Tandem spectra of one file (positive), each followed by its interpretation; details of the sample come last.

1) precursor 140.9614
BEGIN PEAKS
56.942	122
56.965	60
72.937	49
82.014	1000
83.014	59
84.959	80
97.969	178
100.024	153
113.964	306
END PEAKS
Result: Reads as inorganic or metal-containing ion. This scan alone may not settle the call. Observed at 61 s.

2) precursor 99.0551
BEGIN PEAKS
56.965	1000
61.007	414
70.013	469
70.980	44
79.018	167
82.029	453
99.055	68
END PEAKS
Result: C4H7N2O+; most likely C4H6N2O as [M+H]+. No structure assigned. Some main peaks are unassigned, so the spectrum may be mixed. Observed at 62 s.

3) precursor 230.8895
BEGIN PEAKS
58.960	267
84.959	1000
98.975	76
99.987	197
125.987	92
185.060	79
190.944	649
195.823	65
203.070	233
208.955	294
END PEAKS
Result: Reads as inorganic or metal-containing ion. Observed at 63 s.

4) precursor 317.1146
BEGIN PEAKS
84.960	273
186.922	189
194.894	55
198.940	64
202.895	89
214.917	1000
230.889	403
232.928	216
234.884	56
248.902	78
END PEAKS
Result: Ion formula probably C16H22KO4+. Another ion of the same compound would help confirm this. Some main peaks are unassigned, so the spectrum may be mixed. Observed at 64 s.

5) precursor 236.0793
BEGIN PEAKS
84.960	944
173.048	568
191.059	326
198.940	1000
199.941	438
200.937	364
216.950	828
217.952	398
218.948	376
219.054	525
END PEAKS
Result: Losses from the precursor: NH3 to 219.054, CH3NO to 191.059. Formula: undetermined. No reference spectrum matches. Observed at 65 s.

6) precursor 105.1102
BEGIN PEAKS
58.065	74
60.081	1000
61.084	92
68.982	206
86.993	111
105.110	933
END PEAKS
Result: [M]+ of C5H14NO, probably Choline, C[N+](C)(C)CCO. Likely class: Organonitrogen compounds. What was isolated is the M+1 isotope of that ion. Observed at 66 s.

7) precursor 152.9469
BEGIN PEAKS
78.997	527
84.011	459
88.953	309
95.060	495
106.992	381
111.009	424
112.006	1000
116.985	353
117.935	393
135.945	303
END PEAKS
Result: Formula: undetermined. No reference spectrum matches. Observed at 67 s.

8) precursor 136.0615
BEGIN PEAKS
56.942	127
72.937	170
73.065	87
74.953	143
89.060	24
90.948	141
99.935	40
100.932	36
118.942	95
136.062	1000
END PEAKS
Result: Ion formula probably C5H6N5+. Observed at 67 s.

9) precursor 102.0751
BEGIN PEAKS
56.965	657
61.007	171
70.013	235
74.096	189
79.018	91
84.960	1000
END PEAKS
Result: Formula: undetermined. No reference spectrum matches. Observed at 68 s.

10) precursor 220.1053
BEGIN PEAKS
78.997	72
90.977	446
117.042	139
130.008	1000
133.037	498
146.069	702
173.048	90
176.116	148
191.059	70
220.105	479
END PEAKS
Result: Ion formula C9H15N3NaO2+; adduct and structure open. Likely class: Carboxylic acids and derivatives. Another ion of the same compound would help confirm this. Observed at 69 s.
Assigned peaks: 117.042 = C5H6N2Na+ loss of C4H9NO2; 133.037 = C5H6N2NaO+ loss of C4H9NO; 146.069 = C6H9N3Na+ loss of C3H6O2; 176.116 = C8H15N3Na+ loss of CO2; 220.105 = C9H15N3NaO2+ precursor

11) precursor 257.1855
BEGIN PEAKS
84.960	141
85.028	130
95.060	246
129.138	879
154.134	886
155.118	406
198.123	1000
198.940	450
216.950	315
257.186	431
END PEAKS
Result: C13H25N2O3+; most likely C13H24N2O3 as [M+H]+. No structure assigned. Observed at 70 s.

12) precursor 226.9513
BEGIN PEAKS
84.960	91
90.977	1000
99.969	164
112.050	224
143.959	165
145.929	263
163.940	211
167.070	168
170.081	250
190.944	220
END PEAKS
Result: Formula: undetermined. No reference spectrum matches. Observed at 71 s.

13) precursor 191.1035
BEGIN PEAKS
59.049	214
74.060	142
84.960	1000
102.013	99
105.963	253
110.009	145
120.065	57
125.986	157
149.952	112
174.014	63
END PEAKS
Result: Low-mass fragments fit 120.065 C4H10NO3+, 74.060 C3H8NO+, 59.049 C3H7O+. Formula: undetermined. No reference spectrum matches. Observed at 71 s.

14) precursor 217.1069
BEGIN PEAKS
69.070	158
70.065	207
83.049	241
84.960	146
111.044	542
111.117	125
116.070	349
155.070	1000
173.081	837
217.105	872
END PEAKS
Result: Low-mass fragments fit 173.081 C8H13O4+, 155.070 C8H11O3+, 111.117 C8H15+, 111.044 C6H7O2+, 83.049 C5H7O+, 70.065 C4H8N+, 69.070 C5H9+. Often a marker: 70.065 (proline immonium); isomers are possible. Formula: undetermined. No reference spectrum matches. Observed at 72 s.

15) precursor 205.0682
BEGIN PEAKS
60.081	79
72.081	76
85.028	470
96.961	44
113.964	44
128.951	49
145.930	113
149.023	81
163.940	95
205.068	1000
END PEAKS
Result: [M+Na]+ of C6H14O6; probably Mannitol, OCC(O)C(O)C(O)C(O)CO or a near isomer. Observed at 73 s.

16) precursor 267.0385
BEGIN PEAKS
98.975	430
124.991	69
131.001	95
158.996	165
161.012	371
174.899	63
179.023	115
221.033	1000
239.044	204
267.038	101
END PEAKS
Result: Probably not a sample metabolite as such: calcium adduct ion, CaC7H15O8+. Observed at 73 s.

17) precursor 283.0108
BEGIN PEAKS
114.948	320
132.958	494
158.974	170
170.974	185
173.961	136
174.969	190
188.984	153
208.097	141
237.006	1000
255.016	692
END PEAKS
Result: Reads as inorganic or metal-containing ion. Observed at 74 s.

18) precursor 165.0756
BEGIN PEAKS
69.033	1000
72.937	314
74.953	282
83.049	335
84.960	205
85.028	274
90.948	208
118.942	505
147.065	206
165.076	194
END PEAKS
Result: C6H13O5+; most likely C6H12O5 as [M+H]+. No structure assigned. Observed at 74 s.
Chance of each structure for C6H12O5 [M+H]+: 2-[(1R)-1,2-dihydroxyethyl]oxolane-3,4-diol, OCC(O)C1OCC(O)C1O (0.22); 1,5-anhydro-glucitol, OCC1OCC(O)C(O)C1O (0.10); 5-(hydroxymethyl)oxane-2,3,4-triol, OCC1COC(O)C(O)C1O (0.03); none of these (0.65)
Assigned peaks: 69.033 = C4H5O+ loss of C2H8O4; 83.049 = C5H7O+ loss of CH6O4; 85.028 = C4H5O2+ loss of C2H8O3; 147.065 = C6H11O4+ loss of H2O; 165.076 = C6H13O5+ precursor

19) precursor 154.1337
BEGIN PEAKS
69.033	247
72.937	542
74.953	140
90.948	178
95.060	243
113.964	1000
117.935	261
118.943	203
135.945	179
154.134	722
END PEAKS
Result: C8H16N3+; most likely C8H16N3 as [M]+. No structure assigned. Some main peaks are unassigned, so the spectrum may be mixed. Observed at 74 s.

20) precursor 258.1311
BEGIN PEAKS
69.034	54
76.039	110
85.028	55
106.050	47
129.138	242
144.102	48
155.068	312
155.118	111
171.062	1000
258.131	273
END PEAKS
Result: Low-mass fragments fit 155.118 C8H15N2O+, 76.039 C2H6NO2+. Formula: undetermined. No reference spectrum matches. Observed at 75 s.

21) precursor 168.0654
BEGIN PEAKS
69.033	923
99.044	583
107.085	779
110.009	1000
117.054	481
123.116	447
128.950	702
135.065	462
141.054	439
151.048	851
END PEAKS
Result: C8H10NO3+; most likely C8H9NO3 as [M+H]+. No structure assigned. Some main peaks are unassigned, so the spectrum may be mixed. Observed at 75 s.

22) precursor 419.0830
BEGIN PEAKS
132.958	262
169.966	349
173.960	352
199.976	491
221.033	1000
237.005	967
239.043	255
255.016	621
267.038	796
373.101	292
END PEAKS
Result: Probably not a sample metabolite as such: iron adduct ion, FeC12H27O12+. This scan alone may not settle the call. Observed at 75 s.

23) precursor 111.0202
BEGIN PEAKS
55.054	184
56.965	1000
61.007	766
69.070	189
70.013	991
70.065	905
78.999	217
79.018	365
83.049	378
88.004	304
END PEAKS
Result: Formula: undetermined. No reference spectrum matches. Observed at 76 s.

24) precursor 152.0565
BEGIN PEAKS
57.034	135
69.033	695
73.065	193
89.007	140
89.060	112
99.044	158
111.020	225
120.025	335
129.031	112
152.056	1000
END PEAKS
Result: Ion formula probably C5H6N5O+. Observed at 76 s.

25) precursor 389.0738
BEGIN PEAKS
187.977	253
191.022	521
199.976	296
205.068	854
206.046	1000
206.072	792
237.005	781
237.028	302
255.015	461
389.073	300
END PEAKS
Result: Formula: undetermined. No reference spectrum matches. Observed at 76 s.

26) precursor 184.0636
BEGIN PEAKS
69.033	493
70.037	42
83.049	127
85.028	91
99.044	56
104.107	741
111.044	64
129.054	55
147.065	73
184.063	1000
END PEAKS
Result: Ion formula probably C5H14NO4S+. Observed at 77 s.
Assigned peaks: 69.033 = C4H5O+ loss of CH9NO3S; 83.049 = C5H7O+ loss of H7NO3S; 85.028 = C4H5O2+ loss of CH9NO2S; 99.044 = C5H7O2+ loss of H7NO2S; 104.107 = C5H14NO+ loss of SO3; 184.063 = C5H14NO4S+ precursor

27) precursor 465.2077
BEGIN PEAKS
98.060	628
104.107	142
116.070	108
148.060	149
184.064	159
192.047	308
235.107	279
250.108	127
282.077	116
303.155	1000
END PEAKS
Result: Tentatively COC1=C(NC(CCC(N)=O)COC2OC(CO)C(O)C(O)C2O)CC(O)(CO)CC1=O or a related isomer (C19H32N2O11, [M+H]+). Observed at 78 s.
Chance of each structure for C19H32N2O11 [M+H]+: COC1=C(NC(CCC(N)=O)COC2OC(CO)C(O)C(O)C2O)CC(O)(CO)CC1=O (0.25); COC1=C(NC(CCC(N)=O)COC2C(CO)OC(O)C(O)C2O)CC(O)(CO)CC1=O (0.13); none of these (0.62)
Assigned peaks: 98.060 = C5H8NO+; 104.107 = C5H14NO+; 116.070 = C5H10NO2+; 148.060 = C5H10NO4+; 184.064 = C11H8N2O+•; 235.107 = C12H15N2O3+; 250.108 = C13H16NO4+; 303.155 = C13H23N2O6+ loss of C6H10O5

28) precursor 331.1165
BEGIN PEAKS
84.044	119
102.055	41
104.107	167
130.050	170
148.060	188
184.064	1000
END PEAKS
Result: Low-mass fragments fit 148.060 C5H10NO4+, 130.050 C5H8NO3+, 104.107 C5H14NO+, 84.044 C4H6NO+. Often a marker: 104.107 (choline); isomers are possible. Ranked ion formulas (unconfirmed): C13H20ClN4O4+, score 0.14. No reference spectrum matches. Observed at 78 s.

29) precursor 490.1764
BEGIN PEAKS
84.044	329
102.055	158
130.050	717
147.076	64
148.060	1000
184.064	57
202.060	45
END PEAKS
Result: Probably not a sample metabolite as such: magnesium adduct ion, MgC17H30N4O11+. Observed at 78 s.

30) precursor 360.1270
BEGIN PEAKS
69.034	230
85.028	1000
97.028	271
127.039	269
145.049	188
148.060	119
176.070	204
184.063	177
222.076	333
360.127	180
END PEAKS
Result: Low-mass fragments fit 148.060 C5H10NO4+, 145.049 C6H9O4+, 127.039 C6H7O3+, 97.028 C5H5O2+, 85.028 C4H5O2+, 69.034 C4H5O+. Ranked ion formulas (unconfirmed): C19H22NO4S+, score 0.16; C13H23NNaO9+, score 0.09. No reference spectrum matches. Observed at 79 s.

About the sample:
Listed for the study as a whole: Aspergillaceae sp., Meruliaceae sp.
Instrument: Q Exactive Plus
Method: reverse phase LC-MS/MS, Q Exactive Plus
Material: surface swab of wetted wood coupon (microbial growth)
Extract: ethanol swab extract
Study: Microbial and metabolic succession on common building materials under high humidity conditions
Keywords: metabolomics, built environment, wood
MassIVE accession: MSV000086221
